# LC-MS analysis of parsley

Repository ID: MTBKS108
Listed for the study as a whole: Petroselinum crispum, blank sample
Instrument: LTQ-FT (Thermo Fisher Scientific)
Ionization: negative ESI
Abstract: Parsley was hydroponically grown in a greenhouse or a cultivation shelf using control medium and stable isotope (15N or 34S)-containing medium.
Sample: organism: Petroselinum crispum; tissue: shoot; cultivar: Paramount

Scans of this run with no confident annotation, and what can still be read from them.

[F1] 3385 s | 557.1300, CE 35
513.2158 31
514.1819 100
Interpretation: Ion formula probably C27H25O13-. A better scan would help confirm this. Much of the strong signal is not assigned to this ion.

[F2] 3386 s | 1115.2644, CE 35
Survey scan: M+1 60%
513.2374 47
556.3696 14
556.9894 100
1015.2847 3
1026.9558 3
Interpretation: Ion formula probably C54H51O26-. This ion alone may not settle the call. Much of the strong signal is not assigned to this ion.

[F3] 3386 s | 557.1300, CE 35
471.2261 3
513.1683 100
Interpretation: Ion formula probably C27H25O13-. A better scan would help confirm this. Much of the strong signal is not assigned to this ion.

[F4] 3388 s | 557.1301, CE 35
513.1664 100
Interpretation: Ion formula probably C27H25O13-. A better scan would help confirm this. Much of the strong signal is not assigned to this ion.

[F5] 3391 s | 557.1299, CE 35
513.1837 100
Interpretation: Ion formula probably C27H25O13-. A better scan would help confirm this. Much of the strong signal is not assigned to this ion.

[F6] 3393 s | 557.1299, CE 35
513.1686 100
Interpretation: Ion formula probably C27H25O13-. A better scan would help confirm this. Much of the strong signal is not assigned to this ion.

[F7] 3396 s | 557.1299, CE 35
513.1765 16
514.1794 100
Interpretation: Ion formula probably C27H25O13-. A better scan would help confirm this. Much of the strong signal is not assigned to this ion.

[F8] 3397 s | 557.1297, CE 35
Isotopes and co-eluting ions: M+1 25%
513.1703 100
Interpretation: Ion formula probably C27H25O13-. A better scan would help confirm this. Much of the strong signal is not assigned to this ion.

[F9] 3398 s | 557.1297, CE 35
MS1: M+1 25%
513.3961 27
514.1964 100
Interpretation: Ion formula probably C27H25O13-. A better scan would help confirm this. Much of the strong signal is not assigned to this ion.

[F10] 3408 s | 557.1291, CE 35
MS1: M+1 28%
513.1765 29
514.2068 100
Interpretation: Ion formula probably C27H25O13-. A better scan would help confirm this. Much of the strong signal is not assigned to this ion.

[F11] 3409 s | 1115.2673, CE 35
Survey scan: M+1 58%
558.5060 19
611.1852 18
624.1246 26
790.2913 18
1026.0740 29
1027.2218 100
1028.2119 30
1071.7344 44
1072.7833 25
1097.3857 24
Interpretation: Ion formula probably C54H51O26-. This ion alone may not settle the call. Much of the strong signal is not assigned to this ion.

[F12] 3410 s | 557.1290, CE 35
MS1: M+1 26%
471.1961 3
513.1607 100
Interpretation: Ion formula probably C27H25O13-. A better scan would help confirm this. Much of the strong signal is not assigned to this ion.

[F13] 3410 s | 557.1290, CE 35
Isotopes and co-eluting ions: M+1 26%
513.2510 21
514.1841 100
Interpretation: Ion formula probably C27H25O13-. A better scan would help confirm this. Much of the strong signal is not assigned to this ion.

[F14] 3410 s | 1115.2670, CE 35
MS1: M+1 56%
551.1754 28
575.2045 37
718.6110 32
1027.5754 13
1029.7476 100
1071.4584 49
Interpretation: Ion formula probably C54H51O26-. This ion alone may not settle the call. Much of the strong signal is not assigned to this ion.

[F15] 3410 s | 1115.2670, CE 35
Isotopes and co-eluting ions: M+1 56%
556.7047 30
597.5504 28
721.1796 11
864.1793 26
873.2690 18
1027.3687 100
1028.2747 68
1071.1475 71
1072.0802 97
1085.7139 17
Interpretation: Ion formula probably C54H51O26-. This ion alone may not settle the call. Much of the strong signal is not assigned to this ion.
